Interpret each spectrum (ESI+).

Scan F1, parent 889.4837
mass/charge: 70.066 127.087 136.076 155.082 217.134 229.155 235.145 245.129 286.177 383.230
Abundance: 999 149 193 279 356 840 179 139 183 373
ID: [M+H]+ of C46H64N8O10; a weak lead is CCC(C)C(NC(=O)C1CCCN1C(=O)CNC(=O)C1CCCN1C(=O)C(Cc1ccccc1)NC(=O)C1CCCN1C(=O)C(Cc1ccc(O)cc1)NC(=O)C(N)C(C)C)C(=O)O or something close to it. Elutes at 6.3 min.
Annotated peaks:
- 70.066 C4H8N+
- 127.087 C6H11N2O+
- 136.076 C8H10NO+
- 155.082 C7H11N2O2+
- 217.134 C13H17N2O+
- 229.155 C11H21N2O3+
- 235.145 C13H19N2O2+
- 245.129 C14H17N2O2+
- 286.177 C13H24N3O4+
Structure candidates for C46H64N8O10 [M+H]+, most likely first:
- CCC(C)C(NC(=O)C1CCCN1C(=O)CNC(=O)C1CCCN1C(=O)C(Cc1ccccc1)NC(=O)C1CCCN1C(=O)C(Cc1ccc(O)cc1)NC(=O)C(N)C(C)C)C(=O)O, p=23%
- CCC(C)C(NC(=O)C1CCCN1C(=O)CNC(=O)C1CCCN1C(=O)C(Cc1ccccc1)NC(=O)C1CCCN1C(=O)C(NC(=O)C(N)Cc1ccc(O)cc1)C(C)C)C(=O)O (in silico), p=3%
- none of these, p=74%

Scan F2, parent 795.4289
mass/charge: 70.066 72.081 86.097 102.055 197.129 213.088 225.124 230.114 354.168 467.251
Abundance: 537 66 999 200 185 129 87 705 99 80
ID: C36H59N8O12+; most likely C36H58N8O12 as [M+H]+. No structure assigned. Elutes at 6.1 min.
Annotated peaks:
- 70.066 C4H8N+
- 72.081 C4H10N+
- 86.097 C5H12N+
- 102.055 C4H8NO2+
- 197.129 C10H17N2O2+
- 213.088 C10H9N6+
- 225.124 C11H17N2O3+
- 230.114 C9H16N3O4+

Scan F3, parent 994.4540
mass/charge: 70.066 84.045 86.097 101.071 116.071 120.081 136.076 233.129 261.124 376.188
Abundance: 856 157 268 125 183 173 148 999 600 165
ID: Low-mass fragments fit 136.076 C8H10NO+, 120.081 C8H10N+, 116.071 C5H10NO2+, 101.071 C4H9N2O+, 86.097 C5H12N+, 84.045 C4H6NO+, 70.066 C4H8N+. Possible markers: 120.081 (phenylalanine immonium), 86.097 (leucine or isoleucine immonium), 84.045 (glutamate or glutamine fragment). No formula scored well. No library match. Elutes at 6.3 min.

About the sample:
Sample origin: Bacteroides thetaiotaomicron
Mass spectrometer: Q Exactive
Preparation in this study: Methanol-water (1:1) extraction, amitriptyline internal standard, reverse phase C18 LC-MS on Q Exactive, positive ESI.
This injection: treatment: phloretin; setting: anaerobic; material: culture supernatant; extract: methanol-water (1:1); strain: VPI-5482; time: 24 h; medium: diluted BHI; method: C18 reverse phase, positive ESI, Q Exactive; dose: 100 uL
Dataset: Bacteroides thetaiotaomicron
MassIVE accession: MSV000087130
